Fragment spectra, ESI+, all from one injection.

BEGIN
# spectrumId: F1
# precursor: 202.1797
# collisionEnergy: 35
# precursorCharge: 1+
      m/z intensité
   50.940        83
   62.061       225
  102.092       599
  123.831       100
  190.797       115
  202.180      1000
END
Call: [M+H]+ of C11H23NO2, probably 4-Hydroxy-1-(2-hydroxyethyl)-2,2,6,6-tetramethylpiperidine, CC1(C)CC(O)CC(C)(C)N1CCO. Eluted at 41 s.
Structure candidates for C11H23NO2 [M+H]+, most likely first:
- 0.77 4-Hydroxy-1-(2-hydroxyethyl)-2,2,6,6-tetramethylpiperidine, CC1(C)CC(O)CC(C)(C)N1CCO
- 0.04 1-(methoxymethyl)-2,2,6,6-tetramethylpiperidin-4-ol, COCN1C(C)(C)CC(O)CC1(C)C
- 0.19 something else
Peaks:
- 202.180: C11H24NO2+ (precursor)
- 102.092: C5H12NO+
- 62.061: C2H8NO+

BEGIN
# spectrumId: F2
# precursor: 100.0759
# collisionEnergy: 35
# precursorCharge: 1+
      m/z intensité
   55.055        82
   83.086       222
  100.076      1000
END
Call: The ion is C5H10NO+. Eluted at 45 s.

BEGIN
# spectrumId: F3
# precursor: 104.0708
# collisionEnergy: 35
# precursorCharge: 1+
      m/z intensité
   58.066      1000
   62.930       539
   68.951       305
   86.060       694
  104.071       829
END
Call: Best ion formula, uncertain: C4H10NO2+. Eluted at 48 s.
Peaks:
- 104.071: C4H10NO2+ (precursor)
- 86.060: C4H8NO+
- 58.066: C3H8N+

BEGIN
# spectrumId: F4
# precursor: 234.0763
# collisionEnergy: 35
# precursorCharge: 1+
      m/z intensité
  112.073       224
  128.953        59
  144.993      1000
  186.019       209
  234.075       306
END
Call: Tentatively C[N+](C)(CCO)CCCS(=O)(=O)[O-] (C7H17NO4S, [M+Na]+). Eluted at 54 s.
Structure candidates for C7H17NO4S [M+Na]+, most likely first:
- 0.53 C[N+](C)(CCO)CCCS(=O)(=O)[O-]
- 0.47 something else
Peaks:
- 234.075: C7H17NNaO4S+ (precursor)
- 144.993: C3H6NaO3S+
- 112.073: C4H11NNaO+

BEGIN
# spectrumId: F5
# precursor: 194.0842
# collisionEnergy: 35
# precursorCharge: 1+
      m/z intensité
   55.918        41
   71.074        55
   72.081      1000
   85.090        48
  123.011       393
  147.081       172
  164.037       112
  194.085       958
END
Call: Best ion formula, uncertain: C7H16NO3S+. Eluted at 58 s.
Peaks:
- 194.085: C7H16NO3S+ (precursor)
- 164.037: C5H10NO3S+
- 123.011: C3H7O3S+
- 72.081: C4H10N+

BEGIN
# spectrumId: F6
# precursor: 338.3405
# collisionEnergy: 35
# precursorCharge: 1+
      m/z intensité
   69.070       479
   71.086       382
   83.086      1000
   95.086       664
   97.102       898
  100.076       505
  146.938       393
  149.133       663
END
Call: Tentatively the lipid FA 22:1 amide (C22H43NO, [M+H]+). Eluted at 61 s.
Peaks:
- 149.133: C11H17+
- 100.076: C5H10NO+
- 97.102: C7H13+
- 95.086: C7H11+
- 83.086: C6H11+
- 71.086: C5H11+
- 69.070: C5H9+

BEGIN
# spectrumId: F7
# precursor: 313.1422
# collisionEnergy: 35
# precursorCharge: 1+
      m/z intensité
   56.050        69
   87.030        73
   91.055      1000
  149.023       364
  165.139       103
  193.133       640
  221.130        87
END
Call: [M+H]+ of C19H20O4; a weak lead is Benzyl butyl phthalate, CCCCOC(=O)c1ccccc1C(=O)OCc1ccccc1 or something close to it. This scan alone may not settle the call. Eluted at 64 s.
Structure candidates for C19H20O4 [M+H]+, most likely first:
- 0.69 Benzyl butyl phthalate, CCCCOC(=O)c1ccccc1C(=O)OCc1ccccc1
- 0.03 1-O-benzyl 2-O-(2-methylpropyl) benzene-1,2-dicarboxylate, CC(C)COC(=O)c1ccccc1C(=O)OCc1ccccc1
- 0.28 something else
Peaks:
- 149.023: C8H5O3+
- 91.055: C7H7+

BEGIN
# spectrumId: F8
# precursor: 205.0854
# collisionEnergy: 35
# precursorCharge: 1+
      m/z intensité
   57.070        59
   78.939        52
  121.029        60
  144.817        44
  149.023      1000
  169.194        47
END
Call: Likely Monobutyl phthalate, CCCCOC(=O)c1ccccc1C(=O)O or a close isomer (C12H14O4, [M+H-H2O]+). Eluted at 65 s.
Structure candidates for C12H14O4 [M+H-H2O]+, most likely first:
- 0.41 Monobutyl phthalate, CCCCOC(=O)c1ccccc1C(=O)O
- 0.59 something else
Peaks:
- 149.023: C8H5O3+
- 121.029: C7H5O2+
- 57.070: C4H9+

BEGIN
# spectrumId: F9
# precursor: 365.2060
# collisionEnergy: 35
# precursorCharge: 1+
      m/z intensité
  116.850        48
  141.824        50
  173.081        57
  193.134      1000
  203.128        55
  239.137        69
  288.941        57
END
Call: Tentative formulas, best first: C19H29N2O5+, score 0.34. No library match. Eluted at 68 s.

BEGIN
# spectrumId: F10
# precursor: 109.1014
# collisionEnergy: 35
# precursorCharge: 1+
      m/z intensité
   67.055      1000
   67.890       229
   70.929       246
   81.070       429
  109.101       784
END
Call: Best ion formula, uncertain: C8H13+. Eluted at 68 s.
Peaks:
- 109.101: C8H13+ (precursor)
- 81.070: C6H9+
- 67.055: C5H7+

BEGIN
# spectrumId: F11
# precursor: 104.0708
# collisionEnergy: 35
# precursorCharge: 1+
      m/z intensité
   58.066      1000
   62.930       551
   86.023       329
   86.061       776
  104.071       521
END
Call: Ion C4H10NO2+, likely [M+H]+ of C4H9NO2; structure open. This scan alone may not settle the call. Eluted at 71 s.
Structure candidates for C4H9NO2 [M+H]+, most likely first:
- 0.29 3-aminoisobutanoic acid, CC(CN)C(=O)O
- 0.71 something else
Peaks:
- 104.071: C4H10NO2+ (precursor)
- 86.061: C4H8NO+
- 58.066: C3H8N+

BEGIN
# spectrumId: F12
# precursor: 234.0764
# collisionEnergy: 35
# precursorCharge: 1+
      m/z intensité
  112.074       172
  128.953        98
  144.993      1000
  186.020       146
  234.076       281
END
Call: Tentatively C[N+](C)(CCO)CCCS(=O)(=O)[O-] (C7H17NO4S, [M+Na]+). Likely class: Organic sulfonic acids and derivatives. Eluted at 78 s.
Structure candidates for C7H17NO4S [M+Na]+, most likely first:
- 0.52 C[N+](C)(CCO)CCCS(=O)(=O)[O-]
- 0.48 something else
Peaks:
- 234.076: C7H17NNaO4S+ (precursor)
- 144.993: C3H6NaO3S+
- 112.074: C4H11NNaO+

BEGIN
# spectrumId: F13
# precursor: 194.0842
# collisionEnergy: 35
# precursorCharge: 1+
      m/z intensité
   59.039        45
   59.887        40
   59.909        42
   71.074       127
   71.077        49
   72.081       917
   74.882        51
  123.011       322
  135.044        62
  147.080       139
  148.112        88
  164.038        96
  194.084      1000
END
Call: Best ion formula, uncertain: C7H16NO3S+. Eluted at 81 s.
Peaks:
- 194.084: C7H16NO3S+ (precursor)
- 164.038: C5H10NO3S+
- 123.011: C3H7O3S+
- 72.081: C4H10N+

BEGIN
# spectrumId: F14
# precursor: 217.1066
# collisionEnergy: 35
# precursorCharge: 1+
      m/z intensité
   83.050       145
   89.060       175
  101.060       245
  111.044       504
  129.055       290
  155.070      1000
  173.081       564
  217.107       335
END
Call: Ion C10H17O5+, likely [M+H]+ of C10H16O5; structure open. Eluted at 81 s.
Structure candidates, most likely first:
- 0.30 Lactone G (AA-DEG), O=C1CCCCC(=O)OCCOCCO1 as [M+H]+
- 0.17 bis(2-hydroxyethyl) hexanedioate, O=C(CCCCC(=O)OCCO)OCCO as [M+H-H2O]+
- 0.53 something else
Peaks:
- 217.107: C10H17O5+ (precursor)
- 173.081: C8H13O4+
- 155.070: C8H11O3+
- 129.055: C6H9O3+
- 111.044: C6H7O2+
- 101.060: C5H9O2+
- 89.060: C4H9O2+
- 83.050: C5H7O+

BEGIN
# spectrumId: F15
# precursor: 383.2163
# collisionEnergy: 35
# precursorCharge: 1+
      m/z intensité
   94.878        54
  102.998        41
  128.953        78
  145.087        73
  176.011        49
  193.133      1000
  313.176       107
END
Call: Tentative formulas, best first: C19H31N2O6+, score 0.54. Top candidate: [M+H]+ of C19H30N2O6. If C19H31N2O6+: peaks explained: 313.176 C15H25N2O5+, 193.133 C11H17N2O+, 145.087 C7H13O3+. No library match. Eluted at 88 s.

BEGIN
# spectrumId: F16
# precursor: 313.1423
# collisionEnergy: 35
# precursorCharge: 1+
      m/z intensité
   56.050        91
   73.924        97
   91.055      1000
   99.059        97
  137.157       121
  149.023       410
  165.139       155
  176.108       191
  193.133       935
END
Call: Likely Benzyl butyl phthalate, CCCCOC(=O)c1ccccc1C(=O)OCc1ccccc1 or a close isomer (C19H20O4, [M+H]+). The spectrum may be mixed. Eluted at 88 s.
Structure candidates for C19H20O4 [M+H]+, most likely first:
- 0.36 Benzyl butyl phthalate, CCCCOC(=O)c1ccccc1C(=O)OCc1ccccc1
- 0.03 1-O-benzyl 2-O-(2-methylpropyl) benzene-1,2-dicarboxylate, CC(C)COC(=O)c1ccccc1C(=O)OCc1ccccc1
- 0.61 something else
Peaks:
- 149.023: C8H5O3+
- 91.055: C7H7+

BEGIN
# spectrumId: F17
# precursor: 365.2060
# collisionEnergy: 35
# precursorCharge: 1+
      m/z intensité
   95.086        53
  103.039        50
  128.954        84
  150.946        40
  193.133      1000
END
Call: Tentative formulas, best first: C19H29N2O5+, score 0.82. Top candidate: [M+H]+ of C19H28N2O5. If C19H29N2O5+: assigned ions: 193.133 C11H17N2O+, 103.039 C4H7O3+, 95.086 C7H11+. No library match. Eluted at 91 s.

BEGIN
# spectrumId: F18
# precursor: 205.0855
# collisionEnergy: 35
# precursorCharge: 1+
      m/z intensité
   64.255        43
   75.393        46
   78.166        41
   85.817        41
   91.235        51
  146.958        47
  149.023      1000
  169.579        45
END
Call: The ion is C12H13O3+. This scan alone may not settle the call. Eluted at 91 s.
Structure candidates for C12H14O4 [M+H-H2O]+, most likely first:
- 0.25 Monobutyl phthalate, CCCCOC(=O)c1ccccc1C(=O)O
- 0.75 something else
Peaks:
- 149.023: C8H5O3+

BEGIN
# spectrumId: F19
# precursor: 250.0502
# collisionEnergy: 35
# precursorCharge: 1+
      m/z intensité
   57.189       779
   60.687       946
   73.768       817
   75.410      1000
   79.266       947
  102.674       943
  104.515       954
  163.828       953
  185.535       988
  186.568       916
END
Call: The ion is C7H17KNO4S+. This ion alone may not settle the call. Much of the strong signal is not assigned to this ion. Eluted at 91 s.

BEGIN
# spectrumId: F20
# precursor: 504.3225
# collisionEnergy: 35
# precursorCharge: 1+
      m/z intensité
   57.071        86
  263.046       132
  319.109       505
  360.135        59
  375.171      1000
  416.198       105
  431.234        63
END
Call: Tentatively CC(C)(C)c1cc2c(c(C(C)(C)C)c1)OP(=O)(O)Oc1c(cc(C(C)(C)C)cc1C(C)(C)C)C2 (C29H43O4P, [M+NH4]+). Eluted at 94 s.
Structure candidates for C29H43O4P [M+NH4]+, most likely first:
- 0.60 CC(C)(C)c1cc2c(c(C(C)(C)C)c1)OP(=O)(O)Oc1c(cc(C(C)(C)C)cc1C(C)(C)C)C2
- 0.40 something else
Peaks:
- 431.234: C25H36O4P+
- 375.171: C21H28O4P+
- 319.109: C17H20O4P+
- 263.046: C13H12O4P+
- 57.071: C4H9+

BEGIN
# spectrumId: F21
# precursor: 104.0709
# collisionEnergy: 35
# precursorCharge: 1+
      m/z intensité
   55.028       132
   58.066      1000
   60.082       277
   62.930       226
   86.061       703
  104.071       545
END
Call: Ion C4H10NO2+, likely [M+H]+ of C4H9NO2; structure open. This scan alone may not settle the call. Eluted at 97 s.
Structure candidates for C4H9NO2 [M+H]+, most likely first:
- 0.42 3-aminoisobutanoic acid, CC(CN)C(=O)O
- 0.58 something else
Peaks:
- 104.071: C4H10NO2+ (precursor)
- 86.061: C4H8NO+
- 60.082: C3H10N+
- 58.066: C3H8N+

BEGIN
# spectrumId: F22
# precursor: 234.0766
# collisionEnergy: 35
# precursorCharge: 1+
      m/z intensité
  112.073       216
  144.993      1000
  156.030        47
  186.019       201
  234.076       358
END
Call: Best ion formula, uncertain: C7H17NNaO4S+. Eluted at 100 s.
Structure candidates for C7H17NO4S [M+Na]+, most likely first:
- 0.19 C[N+](C)(CCO)CCCS(=O)(=O)[O-]
- 0.81 something else
Peaks:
- 234.076: C7H17NNaO4S+ (precursor)
- 144.993: C3H6NaO3S+
- 112.073: C4H11NNaO+

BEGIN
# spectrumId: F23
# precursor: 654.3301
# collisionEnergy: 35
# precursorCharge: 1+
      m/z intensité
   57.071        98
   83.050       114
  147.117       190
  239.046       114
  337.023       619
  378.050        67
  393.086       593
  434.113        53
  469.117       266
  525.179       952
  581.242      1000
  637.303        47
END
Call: [M+NH4]+ of C33H50O8P2, probably CC(C)(C)c1ccc(OP2(=O)OCC3(CO2)COP(=O)(Oc2ccc(C(C)(C)C)cc2C(C)(C)C)OC3)c(C(C)(C)C)c1. Eluted at 100 s.
Structure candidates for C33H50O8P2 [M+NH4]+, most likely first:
- 0.72 CC(C)(C)c1ccc(OP2(=O)OCC3(CO2)COP(=O)(Oc2ccc(C(C)(C)C)cc2C(C)(C)C)OC3)c(C(C)(C)C)c1
- 0.28 something else
Peaks:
- 637.303: C33H51O8P2+
- 581.242: C29H43O8P2+
- 525.179: C25H35O8P2+
- 469.117: C21H27O8P2+
- 434.113: C17H26NO8P2+
- 393.086: C15H23O8P2+
- 378.050: C13H18NO8P2+
- 337.023: C11H15O8P2+
- 239.046: C11H12O4P+
- 147.117: C11H15+
- 83.050: C5H7O+
- 57.071: C4H9+

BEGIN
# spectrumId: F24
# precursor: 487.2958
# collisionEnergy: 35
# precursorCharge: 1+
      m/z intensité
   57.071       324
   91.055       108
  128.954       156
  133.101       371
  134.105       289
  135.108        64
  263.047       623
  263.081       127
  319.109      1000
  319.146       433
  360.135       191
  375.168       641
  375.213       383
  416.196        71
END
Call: Best ion formula, uncertain: C29H44O4P+. Eluted at 101 s.
Structure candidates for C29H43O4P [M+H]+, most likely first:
- 0.48 CC(C)(C)c1cc2c(c(C(C)(C)C)c1)OP(=O)(O)Oc1c(cc(C(C)(C)C)cc1C(C)(C)C)C2
- 0.52 something else
Peaks:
- 319.146: C18H24O3P+
- 319.109: C17H20O4P+
- 263.047: C13H12O4P+
- 133.101: C10H13+
- 91.055: C7H7+
- 57.071: C4H9+

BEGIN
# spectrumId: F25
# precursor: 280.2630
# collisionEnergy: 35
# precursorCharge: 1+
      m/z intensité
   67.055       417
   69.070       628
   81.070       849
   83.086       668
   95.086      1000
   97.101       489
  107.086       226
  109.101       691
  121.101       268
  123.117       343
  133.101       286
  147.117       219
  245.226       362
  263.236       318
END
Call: Tentatively the lipid FA 18:2 amide (C18H33NO, [M+H]+). Eluted at 104 s.
Peaks:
- 263.236: C18H31O+
- 245.226: C18H29+
- 147.117: C11H15+
- 133.101: C10H13+
- 123.117: C9H15+
- 121.101: C9H13+
- 109.101: C8H13+
- 107.086: C8H11+
- 97.101: C7H13+
- 95.086: C7H11+
- 83.086: C6H11+
- 81.070: C6H9+
- 69.070: C5H9+
- 67.055: C5H7+

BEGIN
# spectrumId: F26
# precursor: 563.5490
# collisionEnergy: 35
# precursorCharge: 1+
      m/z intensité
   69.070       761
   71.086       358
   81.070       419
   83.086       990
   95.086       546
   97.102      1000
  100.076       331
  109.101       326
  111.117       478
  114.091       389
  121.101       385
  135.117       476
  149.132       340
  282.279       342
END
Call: The ion is C36H71N2O2+. This scan alone may not settle the call. Eluted at 106 s.
Peaks:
- 282.279: C18H36NO+
- 149.132: C11H17+
- 135.117: C10H15+
- 121.101: C9H13+
- 114.091: C6H12NO+
- 111.117: C8H15+
- 109.101: C8H13+
- 100.076: C5H10NO+
- 97.102: C7H13+
- 95.086: C7H11+
- 83.086: C6H11+
- 81.070: C6H9+
- 71.086: C5H11+
- 69.070: C5H9+

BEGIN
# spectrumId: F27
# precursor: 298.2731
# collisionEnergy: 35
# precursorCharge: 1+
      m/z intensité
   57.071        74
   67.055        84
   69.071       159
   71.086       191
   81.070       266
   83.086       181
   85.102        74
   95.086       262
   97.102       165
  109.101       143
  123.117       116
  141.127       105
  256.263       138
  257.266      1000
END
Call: Best ion formula, uncertain: C18H36NO2+. Eluted at 112 s.
Peaks:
- 256.263: C16H34NO+
- 141.127: C9H17O+
- 123.117: C9H15+
- 109.101: C8H13+
- 97.102: C7H13+
- 95.086: C7H11+
- 85.102: C6H13+
- 83.086: C6H11+
- 81.070: C6H9+
- 71.086: C5H11+
- 69.071: C5H9+
- 67.055: C5H7+
- 57.071: C4H9+

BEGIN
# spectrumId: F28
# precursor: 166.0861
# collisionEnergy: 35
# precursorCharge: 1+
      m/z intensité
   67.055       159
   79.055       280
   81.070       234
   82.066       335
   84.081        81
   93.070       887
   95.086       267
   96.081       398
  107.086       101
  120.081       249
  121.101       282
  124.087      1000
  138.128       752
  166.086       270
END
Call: The ion is C9H12NO2+. The spectrum may be mixed. Eluted at 124 s.
Peaks:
- 166.086: C9H12NO2+ (precursor)
- 120.081: C8H10N+
- 107.086: C8H11+
- 96.081: C6H10N+
- 95.086: C7H11+
- 93.070: C7H9+
- 84.081: C5H10N+
- 82.066: C5H8N+
- 81.070: C6H9+
- 79.055: C6H7+
- 67.055: C5H7+

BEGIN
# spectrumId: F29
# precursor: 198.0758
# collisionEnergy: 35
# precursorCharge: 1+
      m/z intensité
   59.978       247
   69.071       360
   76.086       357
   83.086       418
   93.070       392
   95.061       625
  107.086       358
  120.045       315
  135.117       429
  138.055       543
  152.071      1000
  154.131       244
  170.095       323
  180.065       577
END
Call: Best ion formula, uncertain: C9H12NO4+. The spectrum may be mixed. Eluted at 127 s.
Peaks:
- 180.065: C9H10NO3+
- 152.071: C8H10NO2+
- 138.055: C7H8NO2+
- 120.045: C7H6NO+
- 107.086: C8H11+
- 93.070: C7H9+
- 83.086: C6H11+

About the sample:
Organism or sample type: Mus musculus
MS platform: Thermo Q Exactive Orbitrap
Material: placenta
Genotype: wild type
Method: HILIC, polarity switching, 13C-glucose tracing
This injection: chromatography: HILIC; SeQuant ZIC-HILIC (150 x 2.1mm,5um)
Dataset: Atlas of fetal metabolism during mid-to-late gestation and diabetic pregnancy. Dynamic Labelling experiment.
